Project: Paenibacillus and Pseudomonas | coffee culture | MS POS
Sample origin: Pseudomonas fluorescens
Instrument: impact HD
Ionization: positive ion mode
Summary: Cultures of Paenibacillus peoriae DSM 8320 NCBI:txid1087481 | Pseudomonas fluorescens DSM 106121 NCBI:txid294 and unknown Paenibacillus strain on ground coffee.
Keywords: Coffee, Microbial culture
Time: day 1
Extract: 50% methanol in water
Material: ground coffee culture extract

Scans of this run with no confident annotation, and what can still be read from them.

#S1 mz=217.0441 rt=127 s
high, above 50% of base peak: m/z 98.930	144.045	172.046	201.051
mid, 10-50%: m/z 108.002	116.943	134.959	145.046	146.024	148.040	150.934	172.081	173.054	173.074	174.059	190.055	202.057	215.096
Likely inorganic or metal-containing ion. This scan alone may not settle the call.

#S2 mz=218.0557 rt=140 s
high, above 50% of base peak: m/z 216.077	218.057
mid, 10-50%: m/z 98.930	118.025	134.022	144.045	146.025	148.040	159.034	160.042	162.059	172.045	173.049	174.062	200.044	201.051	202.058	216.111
Neutral losses: H2O to 200.044. Formula: undetermined. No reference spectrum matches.

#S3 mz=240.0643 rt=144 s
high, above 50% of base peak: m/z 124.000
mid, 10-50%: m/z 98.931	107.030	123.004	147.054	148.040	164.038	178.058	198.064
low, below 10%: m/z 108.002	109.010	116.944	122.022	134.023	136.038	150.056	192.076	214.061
Tentative formulas, best first: C7H15NO6P+, score 0.30. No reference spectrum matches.

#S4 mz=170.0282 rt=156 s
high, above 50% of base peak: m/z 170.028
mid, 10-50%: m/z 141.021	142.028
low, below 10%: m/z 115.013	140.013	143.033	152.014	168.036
Reads as calcium adduct ion (CaC9H8N+).

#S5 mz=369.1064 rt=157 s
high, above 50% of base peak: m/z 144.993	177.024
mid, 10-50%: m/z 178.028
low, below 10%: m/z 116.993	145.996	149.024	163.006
Tentative formulas, best first: C17H16F3N2O4+, score 0.27. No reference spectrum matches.

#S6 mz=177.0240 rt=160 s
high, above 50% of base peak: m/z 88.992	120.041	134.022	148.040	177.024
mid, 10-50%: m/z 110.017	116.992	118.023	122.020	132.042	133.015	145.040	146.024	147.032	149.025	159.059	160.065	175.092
Reads as calcium adduct ion (CaC5H12NOCl+).

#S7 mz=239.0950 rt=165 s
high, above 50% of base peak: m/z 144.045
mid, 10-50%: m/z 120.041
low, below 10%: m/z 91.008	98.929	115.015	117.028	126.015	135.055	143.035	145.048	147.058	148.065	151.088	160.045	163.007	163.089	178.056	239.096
Tentative formulas, best first: C12H16ClN2O+, score 0.14. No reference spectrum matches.

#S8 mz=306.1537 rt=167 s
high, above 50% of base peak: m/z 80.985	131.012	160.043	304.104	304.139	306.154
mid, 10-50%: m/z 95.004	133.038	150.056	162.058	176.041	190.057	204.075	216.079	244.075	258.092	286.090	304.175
Tentative formulas, best first: C17H24NO2S+, score 0.13. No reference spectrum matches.

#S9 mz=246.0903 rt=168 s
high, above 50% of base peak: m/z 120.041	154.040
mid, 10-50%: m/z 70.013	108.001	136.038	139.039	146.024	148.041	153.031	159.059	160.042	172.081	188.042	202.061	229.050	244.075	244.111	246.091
Tentative formulas, best first: C10H17NO4P+, score 0.69. Top candidate: [M+H]+ of C10H16NO4P. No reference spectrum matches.

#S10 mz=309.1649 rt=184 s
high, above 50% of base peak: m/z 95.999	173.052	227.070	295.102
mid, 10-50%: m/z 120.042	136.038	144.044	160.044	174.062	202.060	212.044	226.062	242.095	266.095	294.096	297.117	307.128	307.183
Reads as calcium adduct ion (CaC10H29N4O2S+).

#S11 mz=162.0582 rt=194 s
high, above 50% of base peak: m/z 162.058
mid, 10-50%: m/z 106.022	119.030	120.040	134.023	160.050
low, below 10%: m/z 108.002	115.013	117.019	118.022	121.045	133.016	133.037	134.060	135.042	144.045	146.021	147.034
Formula: undetermined. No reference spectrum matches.

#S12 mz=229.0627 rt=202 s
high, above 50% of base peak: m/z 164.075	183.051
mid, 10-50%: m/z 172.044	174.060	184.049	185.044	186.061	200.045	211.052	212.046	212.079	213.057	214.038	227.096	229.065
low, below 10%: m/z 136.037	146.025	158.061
Best ion formula, uncertain: C12H9N2O3+. This scan alone may not settle the call. Much of the strong signal is not assigned to this ion.

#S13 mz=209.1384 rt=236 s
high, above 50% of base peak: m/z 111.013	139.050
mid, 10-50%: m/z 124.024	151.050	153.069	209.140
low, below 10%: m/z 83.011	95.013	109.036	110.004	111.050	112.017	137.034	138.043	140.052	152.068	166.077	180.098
Formula: undetermined. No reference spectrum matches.

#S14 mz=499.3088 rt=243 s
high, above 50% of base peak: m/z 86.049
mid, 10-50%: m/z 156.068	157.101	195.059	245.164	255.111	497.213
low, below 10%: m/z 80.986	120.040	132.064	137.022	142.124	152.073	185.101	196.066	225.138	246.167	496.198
Small ions: 157.101 C12H13+, 142.124 C8H16NO+. Formula: undetermined. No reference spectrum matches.

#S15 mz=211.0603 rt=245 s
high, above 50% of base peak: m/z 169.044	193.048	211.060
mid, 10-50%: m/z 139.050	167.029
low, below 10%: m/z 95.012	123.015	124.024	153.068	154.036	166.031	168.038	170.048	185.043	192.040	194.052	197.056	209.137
Neutral losses: H2O to 193.048. Small ions: 139.050 C6H7N2O2+. Formula: undetermined. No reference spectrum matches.

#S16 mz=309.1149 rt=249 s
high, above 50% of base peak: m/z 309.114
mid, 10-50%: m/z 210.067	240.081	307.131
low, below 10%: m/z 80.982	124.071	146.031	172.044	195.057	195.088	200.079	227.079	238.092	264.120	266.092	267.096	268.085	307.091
Best ion formula, uncertain: C19H17O4+. This scan alone may not settle the call.

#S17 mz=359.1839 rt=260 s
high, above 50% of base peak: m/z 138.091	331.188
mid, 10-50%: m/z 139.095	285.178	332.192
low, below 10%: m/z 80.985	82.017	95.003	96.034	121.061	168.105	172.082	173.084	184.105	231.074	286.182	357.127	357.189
Neutral losses: CO to 331.188. Formula: undetermined. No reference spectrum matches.

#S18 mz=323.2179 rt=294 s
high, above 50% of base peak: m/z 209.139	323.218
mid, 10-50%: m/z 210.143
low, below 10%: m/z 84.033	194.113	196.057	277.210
Tentative formulas, best first: C14H31N2O6+, score 0.10. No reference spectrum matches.

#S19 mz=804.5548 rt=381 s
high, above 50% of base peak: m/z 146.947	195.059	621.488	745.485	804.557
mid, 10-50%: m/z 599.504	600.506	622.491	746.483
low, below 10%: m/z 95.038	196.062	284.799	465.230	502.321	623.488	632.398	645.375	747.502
Best ion formula, uncertain: C44H80NNaO8P+.

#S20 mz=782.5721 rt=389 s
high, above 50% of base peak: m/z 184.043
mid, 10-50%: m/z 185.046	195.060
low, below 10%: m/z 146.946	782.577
Best ion formula, uncertain: C44H81NO8P+. This ion alone may not settle the call.

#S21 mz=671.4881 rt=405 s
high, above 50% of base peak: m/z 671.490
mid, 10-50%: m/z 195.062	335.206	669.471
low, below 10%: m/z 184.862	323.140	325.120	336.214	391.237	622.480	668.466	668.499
Tentative formulas, best first: C39H68NaO7+, score 0.14. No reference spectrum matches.

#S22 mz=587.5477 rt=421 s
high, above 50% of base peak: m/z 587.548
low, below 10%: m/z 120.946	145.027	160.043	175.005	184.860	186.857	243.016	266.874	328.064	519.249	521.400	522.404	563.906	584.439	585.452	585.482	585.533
Likely inorganic or metal-containing ion. This scan alone may not settle the call.

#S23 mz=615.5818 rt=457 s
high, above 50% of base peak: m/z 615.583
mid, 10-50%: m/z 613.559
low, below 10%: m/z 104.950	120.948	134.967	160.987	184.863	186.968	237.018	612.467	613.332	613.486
Likely inorganic or metal-containing ion.

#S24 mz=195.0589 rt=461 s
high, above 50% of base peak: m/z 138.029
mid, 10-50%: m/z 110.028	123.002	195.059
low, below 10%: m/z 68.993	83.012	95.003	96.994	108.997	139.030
Formula: undetermined. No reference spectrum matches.

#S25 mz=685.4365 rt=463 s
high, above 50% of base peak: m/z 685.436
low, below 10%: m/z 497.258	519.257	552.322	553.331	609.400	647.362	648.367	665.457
Best ion formula, uncertain: C42H63NaO4P+. This ion alone may not settle the call.
